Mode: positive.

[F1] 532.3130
strong (>30%): 515.2880 [C27H39N4O6+ (NH3 lost)]
medium (5-30%): 69.0697 [C5H9+] 79.0542 [C6H7+] 92.0577 96.8945 105.0705 [C8H9+] 126.0222 128.0624 [C10H8+•] 141.0699 [C11H9+] 142.0776 [C11H10+•] 161.0677 [C4H9N4O3+] 183.1171 [C14H15+] 210.1354 [C9H16N5O+] 214.9461 221.8864 336.2417 [C19H32N2O3+•] 380.2662 [C19H34N5O3+ (C8H8O3 lost)] 497.2758 [C27H37N4O5+ (H2O + NH3 lost)] 532.3097 [precursor]
Annotation: Best ion formula, uncertain: C27H42N5O6+. Eluted at 372 s. Energy setting: 53.

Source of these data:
Organism or sample type: Mus musculus
MS platform: Thermo Q Exactive Orbitrap
Study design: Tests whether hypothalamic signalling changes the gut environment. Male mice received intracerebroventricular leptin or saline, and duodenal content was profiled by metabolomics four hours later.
Sample: treatment: vehicle (saline); material: duodenum intestinal content; time: 4 h after injection; chromatography: HILIC; Merck SeQuant ZIC-HILIC (150 x 2.1 mm, 5 µm); sample source: Intestinal content
Data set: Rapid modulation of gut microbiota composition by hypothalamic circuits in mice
